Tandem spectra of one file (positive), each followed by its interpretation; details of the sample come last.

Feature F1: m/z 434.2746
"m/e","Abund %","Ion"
"55.054","26","C4H7+"
"69.070","31","C5H9+"
"81.070","36","C6H9+"
"83.085","50","C6H11+"
"91.054","26","C7H7+"
"95.085","38","C7H11+"
"97.101","60","C7H13+"
"101.060","42","C5H9O2+"
"107.085","27","C8H11+"
"109.101","28","C8H13+"
"111.044","28","C6H7O2+"
"125.096","73","C8H13O+"
"129.054","25","C6H9O3+"
"129.091","27","C7H13O2+"
"135.117","25","C10H15+"
"143.106","27","C8H15O2+"
"175.097","40","C8H15O4+"
"189.112","75","C9H17O4+"
"229.143","100","C12H21O4+"
"253.179","26","C15H25O3+"
"271.190","42","C15H27O4+"
"399.238","46","C21H35O7+ (loss of H2O + NH3)"
Tentative composition C21H40NO8+. Confidence 0.57. tR 5.5 min.

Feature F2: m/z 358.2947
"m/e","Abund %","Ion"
"55.055","4","C4H7+"
"69.070","4","C5H9+"
"81.070","6","C6H9+"
"83.085","5","C6H11+"
"85.065","3","C5H9O+"
"87.044","4","C4H7O2+"
"95.085","7","C7H11+"
"97.101","5","C7H13+"
"101.060","15","C5H9O2+"
"109.101","3","C8H13+"
"115.039","3","C5H7O3+"
"125.096","5","C8H13O+"
"155.143","6","C10H19O+"
"156.146","3",""
"160.097","5","C7H14NO3+"
"173.081","5","C8H13O4+"
"186.221","9","C12H28N+"
"189.112","4","C9H17O4+"
"200.201","3","C12H26NO+"
"256.227","26","C15H30NO2+"
"286.274","22","C17H36NO2+ (loss of C3H4O2)"
"358.295","100","C20H40NO4+ precursor"
Tentative composition C20H40NO4+. Confidence 0.83. tR 5.1 min.

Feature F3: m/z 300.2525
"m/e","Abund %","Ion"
"57.070","4","C4H9+"
"67.054","4","C5H7+"
"69.070","5","C5H9+"
"81.070","8","C6H9+"
"83.085","5","C6H11+"
"95.085","7","C7H11+"
"97.065","4","C6H9O+"
"97.101","4","C7H13+"
"99.044","4","C5H7O2+"
"107.085","4","C8H11+"
"109.101","5","C8H13+"
"114.091","7","C6H12NO+"
"121.101","5","C9H13+"
"142.086","7","C7H12NO2+"
"160.097","19","C7H14NO3+"
"163.148","5","C12H19+"
"237.184","4","C15H25O2+ (loss of C2H9NO)"
"245.174","4",""
"265.180","3",""
"283.132","5",""
"283.191","4",""
"300.254","100","C17H34NO3+ precursor"
Tentative composition C17H34NO3+. Confidence 0.59. tR 4.8 min.

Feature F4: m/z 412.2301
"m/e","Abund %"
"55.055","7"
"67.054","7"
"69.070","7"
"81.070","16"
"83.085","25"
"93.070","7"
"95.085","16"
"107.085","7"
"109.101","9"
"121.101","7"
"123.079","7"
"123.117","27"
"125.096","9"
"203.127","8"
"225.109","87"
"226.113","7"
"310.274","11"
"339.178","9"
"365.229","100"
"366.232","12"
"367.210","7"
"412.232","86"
Fragments with one fitting formula: 125.096 C8H13O+, 123.117 C9H15+, 121.101 C9H13+, 109.101 C8H13+, 107.085 C8H11+, 95.085 C7H11+, 93.070 C7H9+, 83.085 C6H11+, 81.070 C6H9+, 69.070 C5H9+, 67.054 C5H7+, 55.055 C4H7+. Formula candidates: C19H35NNaO7+, score 0.16. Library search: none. tR 5.5 min.

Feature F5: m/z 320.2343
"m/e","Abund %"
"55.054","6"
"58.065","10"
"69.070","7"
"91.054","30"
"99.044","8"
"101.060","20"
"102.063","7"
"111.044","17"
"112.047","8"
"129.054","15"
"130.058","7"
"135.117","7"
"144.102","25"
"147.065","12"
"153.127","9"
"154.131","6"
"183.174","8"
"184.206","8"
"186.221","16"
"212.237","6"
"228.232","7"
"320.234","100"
Fragments with one fitting formula: 153.127 C10H17O+, 144.102 C7H14NO2+, 135.117 C10H15+, 111.044 C6H7O2+, 101.060 C5H9O2+, 99.044 C5H7O2+, 91.054 C7H7+, 69.070 C5H9+, 58.065 C3H8N+, 55.054 C4H7+. Possible markers: 91.054 (benzyl or tropylium). No confident formula. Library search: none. tR 5.0 min.

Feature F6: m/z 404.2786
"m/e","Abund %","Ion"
"67.054","1",""
"69.070","2",""
"81.070","2",""
"83.085","2",""
"91.054","1",""
"95.085","3",""
"97.101","2",""
"99.080","1",""
"107.085","1",""
"109.101","1",""
"111.044","1",""
"115.075","2",""
"125.096","2",""
"189.112","2",""
"190.086","2",""
"204.102","6","C12H14NO2+"
"205.109","82","C12H15NO2+•"
"206.113","6",""
"213.111","1",""
"227.127","2",""
"385.223","1",""
"404.279","100","C24H38NO4+ precursor"
Tentative composition C24H38NO4+. Confidence 0.53. tR 4.8 min.

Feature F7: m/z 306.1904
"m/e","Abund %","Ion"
"69.070","6","C5H9+"
"81.070","8","C6H9+"
"87.044","37","C4H7O2+"
"93.070","5","C7H9+"
"95.085","5","C7H11+"
"97.065","5","C6H9O+"
"97.101","6","C7H13+"
"101.060","4","C5H9O2+"
"113.060","7","C6H9O2+"
"115.039","38","C5H7O3+"
"121.101","11","C9H13+"
"125.096","6","C8H13O+"
"133.049","6","C5H9O4+"
"139.112","52","C9H15O+"
"143.107","7","C8H15O2+"
"157.122","36","C9H17O2+"
"184.206","19","C12H26N+"
"243.157","4",""
"266.172","11",""
"270.242","100",""
"271.153","9","C14H23O5+ (loss of H2O + NH3)"
"271.246","9",""
Likely formula C14H24O6 ([M+NH4]+, ion C14H28NO6+). Confidence 0.98. tR 4.5 min.

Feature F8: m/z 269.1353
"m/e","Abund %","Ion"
"57.070","22","C4H9+"
"67.054","33","C5H7+"
"69.070","26","C5H9+"
"71.049","43","C4H7O+"
"81.070","55","C6H9+"
"83.085","20","C6H11+"
"85.065","34","C5H9O+"
"93.070","19","C7H9+"
"95.085","41","C7H11+"
"99.044","100","C5H7O2+"
"107.085","21","C8H11+"
"109.101","32","C8H13+"
"111.044","26","C6H7O2+"
"121.101","24","C9H13+"
"123.117","22","C9H15+"
"129.054","23","C6H9O3+"
"133.101","20","C10H13+"
"135.117","38","C10H15+"
"153.127","31","C10H17O+"
"233.190","21",""
"251.200","72",""
"269.135","71","C12H22NaO5+ precursor"
Tentative composition C12H22NaO5+. This spectrum alone may not be enough to confirm it. Confidence 0.72. tR 5.1 min.

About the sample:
Source given for the study: built environment
Mass spectrometer: Q Exactive
Study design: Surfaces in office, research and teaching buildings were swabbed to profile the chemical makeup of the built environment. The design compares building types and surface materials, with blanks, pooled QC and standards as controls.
Run details: extract: 50% ethanol; surface location: stair_handrail; material: metal surface swab; method: C18 positive ESI Q Exactive Plus; setting: research building
Dataset: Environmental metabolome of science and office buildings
Tags: built environment
